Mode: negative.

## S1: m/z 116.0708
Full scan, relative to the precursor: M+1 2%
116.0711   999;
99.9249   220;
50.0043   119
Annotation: Composition C5H10NO2-; not identified further. This scan alone may not settle the call. Eluted at 2.2 min. Energy setting: 57.

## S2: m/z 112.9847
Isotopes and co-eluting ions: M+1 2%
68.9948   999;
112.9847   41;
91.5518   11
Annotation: Losses from the precursor: CO2 to 68.9948. Likely Trifluoroacetic acid, O=C(O)C(F)(F)F (C2HF3O2, [M-H]-). Class: Carboxylic acids and derivatives. This scan alone may not settle the call. Estimated probability 0.77. Eluted at 2.2 min. Energy setting: 57.
Structure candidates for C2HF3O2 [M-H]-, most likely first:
Trifluoroacetic acid, O=C(O)C(F)(F)F: 0.77
none of these: 0.23

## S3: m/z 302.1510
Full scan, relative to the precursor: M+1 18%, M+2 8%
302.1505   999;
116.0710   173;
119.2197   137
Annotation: C16H20N3O3-; most likely C16H21N3O3 as [M-H]-. No structure assigned. This scan alone may not settle the call. Estimated probability 0.85. Eluted at 2.2 min. Energy setting: 57.
Structure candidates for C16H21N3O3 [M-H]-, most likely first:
tryptophylvaline, CC(C)C(NC(=O)C(N)Cc1c[nH]c2ccccc12)C(=O)O: 0.30
Val-trp, CC(C)C(N)C(=O)NC(Cc1c[nH]c2ccccc12)C(=O)O: 0.12
CC(C)C(N)C(=O)OC(=O)C(N)Cc1c[nH]c2ccccc12: 0.08
CCCN(CC(=O)O)C(=O)C(N)Cc1c[nH]c2ccccc12: 0.06
CN(C(=O)C(N)Cc1c[nH]c2ccccc12)C(C)(C)C(=O)O: 0.05
none of these: 0.39

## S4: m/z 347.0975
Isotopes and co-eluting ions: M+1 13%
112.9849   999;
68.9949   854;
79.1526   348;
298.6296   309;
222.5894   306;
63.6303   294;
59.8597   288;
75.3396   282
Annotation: Ion formula probably C13H16N4NaO6-. This ion alone may not settle the call. Estimated probability 0.75. Eluted at 2.2 min. Energy setting: 57.

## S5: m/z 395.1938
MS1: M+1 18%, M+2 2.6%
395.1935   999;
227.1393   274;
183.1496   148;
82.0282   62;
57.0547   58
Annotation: C18H27N4O6-; most likely C18H28N4O6 as [M-H]-. No structure assigned. Class: Polypeptides. This scan alone may not settle the call. Estimated probability 0.93. Eluted at 2.2 min. Energy setting: 57.
Structure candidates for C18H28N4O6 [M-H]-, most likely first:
CCC(C)C(NC(=O)C1CCCN1C(=O)CNC(=O)C1CCC(=O)N1)C(=O)O (in silico): 0.08
CC(C)CC(NC(=O)C1CCCN1C(=O)CNC(=O)C1CCC(=O)N1)C(=O)O (in silico): 0.07
none of these: 0.85

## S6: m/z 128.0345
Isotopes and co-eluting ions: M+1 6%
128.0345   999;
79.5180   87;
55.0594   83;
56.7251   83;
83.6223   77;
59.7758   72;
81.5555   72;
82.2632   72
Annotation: Composition C5H6NO3-; not identified further. This scan alone may not settle the call. Eluted at 2.2 min. Energy setting: 57.

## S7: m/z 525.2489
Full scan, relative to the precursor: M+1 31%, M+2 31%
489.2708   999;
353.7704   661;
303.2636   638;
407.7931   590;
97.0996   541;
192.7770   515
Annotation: Losses from the precursor: HCl to 489.2708. Ion formula probably C25H38ClN4O6-. This ion alone may not settle the call. Eluted at 2.2 min. Energy setting: 57.

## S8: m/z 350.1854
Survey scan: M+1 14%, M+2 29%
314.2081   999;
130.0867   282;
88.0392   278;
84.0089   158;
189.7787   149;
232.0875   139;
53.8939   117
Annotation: Losses from the precursor: HCl to 314.2081. C15H29ClN3O4-; most likely C15H29N3O4 as [M+Cl]-. No structure assigned. Estimated probability 0.76. Eluted at 2.2 min. Energy setting: 57.
Structure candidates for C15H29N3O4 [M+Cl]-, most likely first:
Leu-Leu-Ala, CC(C)CC(N)C(=O)NC(CC(C)C)C(=O)NC(C)C(=O)O: 0.10
Ile-Ile-Ala, CCC(C)C(N)C(=O)NC(C(=O)NC(C)C(=O)O)C(C)CC: 0.08
Leu-Ile-Ala, CCC(C)C(NC(=O)C(N)CC(C)C)C(=O)NC(C)C(=O)O: 0.05
Ile-Leu-Ala, CCC(C)C(N)C(=O)NC(CC(C)C)C(=O)NC(C)C(=O)O: 0.04
Ile-Ala-Leu, CCC(C)C(N)C(=O)NC(C)C(=O)NC(CC(C)C)C(=O)O: 0.04
none of these: 0.69

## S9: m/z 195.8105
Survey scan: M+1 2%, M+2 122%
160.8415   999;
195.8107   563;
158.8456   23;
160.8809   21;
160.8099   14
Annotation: Reads as inorganic or metal-containing ion. Estimated probability 0.80. Eluted at 2.2 min. Energy setting: 57.

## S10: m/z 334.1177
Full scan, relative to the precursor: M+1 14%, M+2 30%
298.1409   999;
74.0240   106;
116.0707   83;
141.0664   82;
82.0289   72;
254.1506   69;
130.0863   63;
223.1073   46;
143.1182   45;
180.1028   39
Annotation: Losses from the precursor: HCl to 298.1409. C13H21ClN3O5-; most likely C13H21N3O5 as [M+Cl]-. No structure assigned. Estimated probability 0.79. Eluted at 2.2 min. Energy setting: 57.
Structure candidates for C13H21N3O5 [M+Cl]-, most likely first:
CC(C)CC(NC(=O)C1CCC(=O)N1)C(=O)NCC(=O)O (in silico): 0.14
CCC(C)C(NC(=O)C1CCC(=O)N1)C(=O)NCC(=O)O (in silico): 0.05
none of these: 0.81

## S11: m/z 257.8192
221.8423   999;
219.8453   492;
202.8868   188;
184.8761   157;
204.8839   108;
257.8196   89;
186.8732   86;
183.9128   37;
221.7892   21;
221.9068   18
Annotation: Reads as inorganic or metal-containing ion. Estimated probability 0.80. Eluted at 2.2 min. Energy setting: 57.

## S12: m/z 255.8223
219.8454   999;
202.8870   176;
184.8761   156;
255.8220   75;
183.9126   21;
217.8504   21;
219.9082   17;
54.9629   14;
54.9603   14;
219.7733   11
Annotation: Reads as inorganic or metal-containing ion. Estimated probability 0.80. Eluted at 2.2 min. Energy setting: 57.

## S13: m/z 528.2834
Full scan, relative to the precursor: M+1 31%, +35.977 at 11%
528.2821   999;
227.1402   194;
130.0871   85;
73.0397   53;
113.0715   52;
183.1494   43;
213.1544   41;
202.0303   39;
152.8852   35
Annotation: [M-H]- of C27H39N5O6; a weak lead is CCC(C)C(NC(=O)C1CCCN1C(=O)C(Cc1ccccc1)NC(=O)C1CCCN1C(=O)CN)C(=O)O or something close to it. This scan alone may not settle the call. Estimated probability 0.52. Eluted at 2.2 min. Energy setting: 57.
Structure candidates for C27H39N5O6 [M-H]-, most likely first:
CC(C)CC(NC(=O)C1CCCN1C(=O)C(Cc1ccccc1)NC(=O)C1CCCN1C(=O)CN)C(=O)O: 0.15
CCC(C)C(NC(=O)C1CCCN1C(=O)C(Cc1ccccc1)NC(=O)C1CCCN1C(=O)CN)C(=O)O: 0.08
none of these: 0.77

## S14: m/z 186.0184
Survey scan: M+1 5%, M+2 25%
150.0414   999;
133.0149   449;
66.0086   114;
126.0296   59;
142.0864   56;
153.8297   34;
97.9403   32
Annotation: Losses from the precursor: HCl to 150.0414. Likely guanine, Nc1nc(O)c2[nH]cnc2n1 (C5H5N5O, [M+Cl]-). Estimated probability 0.86. Eluted at 2.2 min. Energy setting: 57.
Structure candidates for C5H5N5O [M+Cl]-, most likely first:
guanine, Nc1nc(O)c2[nH]cnc2n1: 0.86
none of these: 0.14

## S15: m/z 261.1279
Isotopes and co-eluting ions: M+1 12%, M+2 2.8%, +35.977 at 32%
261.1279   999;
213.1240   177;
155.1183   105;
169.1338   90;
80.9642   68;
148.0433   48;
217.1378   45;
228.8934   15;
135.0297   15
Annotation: Losses from the precursor: CO2 to 217.1378, CH4S to 213.1240. [M-H]- of C11H22N2O3S; a weak lead is Leu-met, CSCCC(NC(=O)C(N)CC(C)C)C(=O)O or something close to it. Class: Carboxylic acids and derivatives. Estimated probability 0.54. Eluted at 2.2 min. Energy setting: 57.
Structure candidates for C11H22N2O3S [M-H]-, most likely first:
H-Ile-Met-OH, CCC(C)C(N)C(=O)NC(CCSC)C(=O)O: 0.18
Leu-met, CSCCC(NC(=O)C(N)CC(C)C)C(=O)O: 0.18
none of these: 0.64

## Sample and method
Mass spectrometer: Thermo Q Exactive HF hybrid Orbitrap
Dose: 20 µM
Material: bacterial growth medium
Treatment: Alprazolam
Run type: medium control
Medium: Brain Heart Infusion
This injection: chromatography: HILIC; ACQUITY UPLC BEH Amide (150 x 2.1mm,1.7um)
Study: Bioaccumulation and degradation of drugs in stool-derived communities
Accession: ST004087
